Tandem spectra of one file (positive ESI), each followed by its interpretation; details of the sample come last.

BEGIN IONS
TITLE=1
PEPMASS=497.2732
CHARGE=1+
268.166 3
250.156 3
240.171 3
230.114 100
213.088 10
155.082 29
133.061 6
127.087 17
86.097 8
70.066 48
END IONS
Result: Tentatively CCC(C)C(NC(=O)C1CCCN1C(=O)CN)C(=O)N1CCCC1C(=O)NC(CC(N)=O)C(=O)O or a related isomer (C22H36N6O7, [M+H]+). Likely class: Polypeptides. Observed at 0.8 min.
Structure candidates for C22H36N6O7 [M+H]+, most likely first: CCC(C)C(NC(=O)C1CCCN1C(=O)CN)C(=O)N1CCCC1C(=O)NC(CC(N)=O)C(=O)O 0.20; CC(C)CC(NC(=O)C1CCCN1C(=O)CN)C(=O)N1CCCC1C(=O)NC(CC(N)=O)C(=O)O (in silico) 0.06; not listed 0.74
Peaks: 230.114: C9H16N3O4+; 213.088: C9H13N2O4+; 155.082: C7H11N2O2+; 133.061: C4H9N2O3+; 127.087: C6H11N2O+; 86.097: C5H12N+; 70.066: C4H8N+

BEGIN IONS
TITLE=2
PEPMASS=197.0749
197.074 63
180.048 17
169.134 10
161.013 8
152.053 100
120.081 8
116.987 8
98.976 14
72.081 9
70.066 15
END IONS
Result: C9H13N2OS+; most likely C9H12N2OS as [M+H]+. No structure assigned. Observed at 1.1 min.
Structure candidates for C9H12N2OS [M+H]+, most likely first: 2-amino-4,5,6,7-tetrahydro-1-benzothiophene-3-carboxamide, NC(=O)c1c(N)sc2c1CCCC2 0.14; 2-amino-2,3,6,7-tetrahydro-1-benzothiophene-3-carboxamide, NC(=O)C1C2=C(CCC=C2)SC1N 0.03; not listed 0.83
Peaks: 197.074: C9H13N2OS+ precursor; 180.048: C9H10NOS+ loss of NH3; 152.053: C8H10NS+ loss of CH3NO; 120.081: C8H10N+ loss of CH3NOS; 72.081: C4H10N+ loss of C5H3NOS; 70.066: C4H8N+ loss of C5H5NOS

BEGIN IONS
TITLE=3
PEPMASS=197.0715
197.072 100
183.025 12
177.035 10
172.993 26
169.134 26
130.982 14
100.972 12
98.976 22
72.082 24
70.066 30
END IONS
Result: No annotation. Observed at 1.6 min.

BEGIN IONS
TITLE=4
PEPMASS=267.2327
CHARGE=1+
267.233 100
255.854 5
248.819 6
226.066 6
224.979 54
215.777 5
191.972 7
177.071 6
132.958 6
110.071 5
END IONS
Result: Tentative composition C17H31O2+. Observed at 1.2 min.

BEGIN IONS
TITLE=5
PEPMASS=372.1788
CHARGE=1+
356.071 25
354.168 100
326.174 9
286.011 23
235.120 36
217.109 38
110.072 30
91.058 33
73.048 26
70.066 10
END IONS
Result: Tentative composition C17H22N7O3+. Another ion of the same compound would help confirm this. Observed at 1.0 min.
Peaks: 354.168: C17H20N7O2+ loss of H2O; 326.174: C16H20N7O+ loss of CH2O2; 235.120: C11H15N4O2+ loss of C6H7N3O; 217.109: C11H13N4O+ loss of C6H9N3O2; 110.072: C5H8N3+; 70.066: C4H8N+

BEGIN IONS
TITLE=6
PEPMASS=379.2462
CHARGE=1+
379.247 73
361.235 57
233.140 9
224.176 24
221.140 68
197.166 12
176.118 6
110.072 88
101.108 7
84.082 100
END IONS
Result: Tentative composition C18H31N6O3+. Observed at 1.2 min.
Peaks: 379.247: C18H31N6O3+ precursor; 233.140: C12H17N4O+ loss of C6H14N2O2; 224.176: C12H22N3O+ loss of C6H9N3O2; 197.166: C11H21N2O+ loss of C7H10N4O2; 176.118: C10H14N3+; 110.072: C5H8N3+; 101.108: C5H13N2+; 84.082: C5H10N+

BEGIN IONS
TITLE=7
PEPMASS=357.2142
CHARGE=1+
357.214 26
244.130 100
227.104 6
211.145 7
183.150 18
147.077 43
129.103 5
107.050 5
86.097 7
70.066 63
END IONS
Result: Tentatively Ile-Pro-Gln, CCC(C)C(N)C(=O)N1CCCC1C(=O)NC(CCC(N)=O)C(=O)O or a related isomer (C16H28N4O5, [M+H]+). Observed at 3.0 min.
Structure candidates for C16H28N4O5 [M+H]+, most likely first: Ile-Pro-Gln, CCC(C)C(N)C(=O)N1CCCC1C(=O)NC(CCC(N)=O)C(=O)O 0.38; Leu-Pro-Gln, CC(C)CC(N)C(=O)N1CCCC1C(=O)NC(CCC(N)=O)C(=O)O 0.20; not listed 0.42
Peaks: 357.214: C16H29N4O5+ precursor; 244.130: C10H18N3O4+ loss of C6H11NO; 227.104: C10H15N2O4+ loss of C6H14N2O; 211.145: C11H19N2O2+ loss of C5H10N2O3; 183.150: C10H19N2O+ loss of C6H10N2O4; 147.077: C5H11N2O3+; 129.103: C6H13N2O+; 107.050: C7H7O+; 86.097: C5H12N+; 70.066: C4H8N+

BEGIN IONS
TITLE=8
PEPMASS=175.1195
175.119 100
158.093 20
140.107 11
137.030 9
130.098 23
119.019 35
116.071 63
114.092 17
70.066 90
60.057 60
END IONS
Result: [M+H]+ of C6H14N4O2, probably Arginine, NC(N)=NCCCC(N)C(=O)O. Likely class: Carboxylic acids and derivatives. Observed at 0.7 min.
Structure candidates for C6H14N4O2 [M+H]+, most likely first: Arginine, NC(N)=NCCCC(N)C(=O)O 0.81; not listed 0.19
Peaks: 175.119: C6H15N4O2+ precursor; 158.093: C6H12N3O2+ loss of NH3; 130.098: C5H12N3O+ loss of CH3NO; 116.071: C5H10NO2+ loss of CH5N3; 70.066: C4H8N+ loss of C2H7N3O2

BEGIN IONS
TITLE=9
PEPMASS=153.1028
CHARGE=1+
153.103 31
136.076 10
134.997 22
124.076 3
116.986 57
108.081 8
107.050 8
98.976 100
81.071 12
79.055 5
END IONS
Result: C8H13N2O+; most likely C8H12N2O as [M+H]+. No structure assigned. Much of the strong signal is not assigned to this ion. Observed at 2.7 min.

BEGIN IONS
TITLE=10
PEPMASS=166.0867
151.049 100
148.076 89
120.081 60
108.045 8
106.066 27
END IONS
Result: C9H12NO2+; most likely C9H11NO2 as [M+H]+. No structure assigned. Observed at 1.1 min.
Peaks: 148.076: C9H10NO+ loss of H2O; 120.081: C8H10N+ loss of CH2O2; 108.045: C6H6NO+ loss of C3H6O; 106.066: C7H8N+ loss of C2H4O2

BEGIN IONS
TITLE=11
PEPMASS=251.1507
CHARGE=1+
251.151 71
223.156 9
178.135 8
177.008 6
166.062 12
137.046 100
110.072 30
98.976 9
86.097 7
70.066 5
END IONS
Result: C12H19N4O2+; most likely C12H18N4O2 as [M+H]+. No structure assigned. Observed at 3.3 min.
Structure candidates for C12H18N4O2 [M+H]+, most likely first: Cyclo(histidyl-leucyl), CC(C)CC1NC(=O)C(Cc2cnc[nH]2)NC1=O 0.20; not listed 0.80
Peaks: 251.151: C12H19N4O2+ precursor; 223.156: C11H19N4O+ loss of CO; 178.135: C10H16N3+ loss of C2H3NO2; 166.062: C7H8N3O2+ loss of C5H11N; 137.046: C5H5N4O+ loss of C7H14O; 110.072: C5H8N3+ loss of C7H11NO2; 86.097: C5H12N+ loss of C7H7N3O2; 70.066: C4H8N+ loss of C8H11N3O2

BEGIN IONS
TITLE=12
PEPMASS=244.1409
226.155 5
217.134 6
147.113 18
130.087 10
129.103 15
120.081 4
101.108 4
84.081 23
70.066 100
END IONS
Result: Tentative composition C9H18N5O3+. Possibly formed in the source. Observed at 0.7 min.
Peaks: 147.113: C6H15N2O2+ loss of C3H3N3O; 130.087: C6H12NO2+ loss of C3H6N4O; 129.103: C6H13N2O+ loss of C3H5N3O2; 101.108: C5H13N2+ loss of C4H5N3O3; 84.081: C5H10N+ loss of C4H8N4O3; 70.066: C4H8N+ loss of C5H10N4O3

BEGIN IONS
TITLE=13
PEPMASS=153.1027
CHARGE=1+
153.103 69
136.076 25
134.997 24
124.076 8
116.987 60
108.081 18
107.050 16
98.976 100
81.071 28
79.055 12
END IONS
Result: C8H13N2O+; most likely C8H12N2O as [M+H]+. No structure assigned. Much of the strong signal is not assigned to this ion. Observed at 3.0 min.

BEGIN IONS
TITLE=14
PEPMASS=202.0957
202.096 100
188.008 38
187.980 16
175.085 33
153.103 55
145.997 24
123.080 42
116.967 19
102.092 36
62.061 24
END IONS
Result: Precursor loses HCN to 175.085. By mass alone: 153.103 C8H13N2O+. Observed at 3.5 min.

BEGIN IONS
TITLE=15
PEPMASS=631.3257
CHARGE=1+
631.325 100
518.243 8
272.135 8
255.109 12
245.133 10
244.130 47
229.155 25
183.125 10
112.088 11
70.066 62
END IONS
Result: By mass alone: 112.088 C5H10N3+. Observed at 0.9 min.

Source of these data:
Organism or sample type: Pseudomonas plecoglossicida
Instrument: Q Exactive
Preparation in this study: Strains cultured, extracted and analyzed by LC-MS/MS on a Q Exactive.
Sample metadata: strain: YNA158
Project: Tiny Earth JGI strains Batch 1
Tags: Tiny Earth, JGI, Antibiotic Discovery
